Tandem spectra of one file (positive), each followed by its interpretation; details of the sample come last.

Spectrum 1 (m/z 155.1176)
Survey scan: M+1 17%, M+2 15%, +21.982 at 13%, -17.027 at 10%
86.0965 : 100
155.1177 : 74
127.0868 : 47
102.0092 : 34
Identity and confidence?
Ion C8H15N2O+, likely [M+H]+ of C8H14N2O; structure open. tR 1197 s. Energy setting: 50.
Fragment ions: 155.1177: C8H15N2O+ precursor; 127.0868: C6H11N2O+ (C2H4 lost); 86.0965: C5H12N+ (C3H3NO lost)

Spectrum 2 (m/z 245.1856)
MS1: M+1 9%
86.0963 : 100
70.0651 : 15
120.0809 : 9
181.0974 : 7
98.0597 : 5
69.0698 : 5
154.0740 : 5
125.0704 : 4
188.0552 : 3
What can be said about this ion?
Tentatively H-Leu-Ile-OH, CCC(C)C(NC(=O)C(N)CC(C)C)C(=O)O or a related isomer (C12H24N2O3, [M+H]+). tR 1198 s. Energy setting: 50.
Fragment ions: 120.0809: C8H10N+; 98.0597: C5H8NO+; 86.0963: C5H12N+; 70.0651: C4H8N+; 69.0698: C5H9+

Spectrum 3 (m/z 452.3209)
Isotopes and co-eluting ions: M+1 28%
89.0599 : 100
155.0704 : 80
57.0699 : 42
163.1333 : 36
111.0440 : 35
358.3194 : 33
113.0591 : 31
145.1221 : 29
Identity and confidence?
[M+NH4]+ of C22H42O8; probably Bis[2-(2-butoxyethoxy)ethyl] hexandioate, CCCCOCCOCCOC(=O)CCCCC(=O)OCCOCCOCCCC or a near isomer. tR 1198 s. Energy setting: 50.
Fragment ions: 163.1333: C8H19O3+; 155.0704: C8H11O3+; 145.1221: C8H17O2+; 113.0591: C6H9O2+; 111.0440: C6H7O2+; 89.0599: C4H9O2+; 57.0699: C4H9+
Chance of each structure for C22H42O8 [M+NH4]+: Bis[2-(2-butoxyethoxy)ethyl] hexandioate, CCCCOCCOCCOC(=O)CCCCC(=O)OCCOCCOCCCC: 35%; bis[2-(2-butoxyethoxy)ethyl] 2-propylpropanedioate, CCCCOCCOCCOC(=O)C(CCC)C(=O)OCCOCCOCCCC: 3%; none of these: 62%

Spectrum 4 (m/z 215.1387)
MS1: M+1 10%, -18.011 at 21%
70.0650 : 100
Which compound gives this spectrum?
[M+H]+ of C10H18N2O3; probably H-Pro-Val-OH, CC(C)C(NC(=O)C1CCCN1)C(=O)O or a near isomer. tR 1199 s. Energy setting: 50.
Fragment ions: 70.0650: C4H8N+
Chance of each structure for C10H18N2O3 [M+H]+: H-Pro-Val-OH, CC(C)C(NC(=O)C1CCCN1)C(=O)O: 78%; none of these: 22%

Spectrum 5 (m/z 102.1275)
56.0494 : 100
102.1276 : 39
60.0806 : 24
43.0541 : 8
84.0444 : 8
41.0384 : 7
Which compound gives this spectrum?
Ion C6H16N+, likely [M+H]+ of C6H15N; structure open. The spectrum may be mixed. tR 1199 s. Energy setting: 50.

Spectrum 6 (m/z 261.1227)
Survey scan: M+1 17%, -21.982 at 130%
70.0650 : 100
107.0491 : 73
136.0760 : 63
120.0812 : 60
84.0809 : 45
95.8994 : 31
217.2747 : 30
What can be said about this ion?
Tentatively cyclo(tyrosyl-prolyl), O=C1NC(Cc2ccc(O)cc2)C(=O)N2CCCC12 or a related isomer (C14H16N2O3, [M+H]+). tR 1199 s. Energy setting: 50.
Fragment ions: 136.0760: C8H10NO+; 120.0812: C8H10N+; 107.0491: C7H7O+; 84.0809: C5H10N+; 70.0650: C4H8N+
Chance of each structure for C14H16N2O3 [M+H]+: cyclo(tyrosyl-prolyl), O=C1NC(Cc2ccc(O)cc2)C(=O)N2CCCC12: 57%; none of these: 43%

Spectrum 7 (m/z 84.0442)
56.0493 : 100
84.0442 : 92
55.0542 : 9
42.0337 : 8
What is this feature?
Ion C4H6NO+, likely [M+H]+ of C4H5NO; structure open. The spectrum may be mixed. tR 1199 s. Energy setting: 50.
Fragment ions: 84.0442: C4H6NO+ precursor; 56.0493: C3H6N+ (CO lost); 42.0337: C2H4N+ (C2H2O lost)

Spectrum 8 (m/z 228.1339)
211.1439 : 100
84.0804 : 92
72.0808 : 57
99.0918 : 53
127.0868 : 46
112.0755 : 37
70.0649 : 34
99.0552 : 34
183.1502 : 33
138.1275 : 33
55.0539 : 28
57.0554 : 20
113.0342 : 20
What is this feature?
Composition C10H18N3O3+; not identified further. Another ion of the same compound would help confirm this. The spectrum may be mixed. tR 1199 s. Energy setting: 50.
Fragment ions: 138.1275: C9H16N+ (CH2N2O3 lost); 127.0868: C6H11N2O+; 113.0342: C4H5N2O2+; 112.0755: C6H10NO+; 99.0918: C5H11N2+; 99.0552: C4H7N2O+; 84.0804: C5H10N+; 72.0808: C4H10N+; 70.0649: C4H8N+; 55.0539: C4H7+

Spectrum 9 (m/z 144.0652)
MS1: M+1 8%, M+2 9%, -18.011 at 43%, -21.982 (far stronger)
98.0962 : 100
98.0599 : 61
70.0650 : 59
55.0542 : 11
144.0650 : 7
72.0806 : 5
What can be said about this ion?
Ion C6H10NO3+, likely [M+H]+ of C6H9NO3; structure open. tR 1200 s. Energy setting: 50.
Fragment ions: 144.0650: C6H10NO3+ precursor; 98.0599: C5H8NO+ (CH2O2 lost); 72.0806: C4H10N+ (C2O3 lost); 70.0650: C4H8N+ (C2H2O3 lost); 55.0542: C4H7+ (C2H3NO3 lost)
Chance of each structure for C6H9NO3 [M+H]+: O=C1CCCC(C(=O)O)N1: 10%; [(2R)-1-methyl-5-oxopyrrolidin-2-yl] formate, CN1C(=O)CCC1OC=O: 3%; none of these: 87%

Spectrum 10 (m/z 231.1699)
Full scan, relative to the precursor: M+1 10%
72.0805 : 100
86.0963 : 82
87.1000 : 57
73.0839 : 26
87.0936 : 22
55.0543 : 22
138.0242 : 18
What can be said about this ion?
Ion C11H23N2O3+, likely [M+H]+ of C11H22N2O3; structure open. tR 1200 s. Energy setting: 50.
Fragment ions: 86.0963: C5H12N+; 72.0805: C4H10N+; 55.0543: C4H7+
Chance of each structure for C11H22N2O3 [M+H]+: Valylleucine, CC(C)CC(NC(=O)C(N)C(C)C)C(=O)O: 13%; ValylIsoleucine, CCC(C)C(NC(=O)C(N)C(C)C)C(=O)O: 9%; none of these: 78%

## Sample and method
Species: Escherichia coli
MS platform: Thermo Orbitrap Exploris 240
Sample: treatment: untreated growth control; material: culture supernatant; strain: clinical isolate; time: 2 h; timepoint: 2h; sample source: E coli bacteria medium supernatant
Dataset: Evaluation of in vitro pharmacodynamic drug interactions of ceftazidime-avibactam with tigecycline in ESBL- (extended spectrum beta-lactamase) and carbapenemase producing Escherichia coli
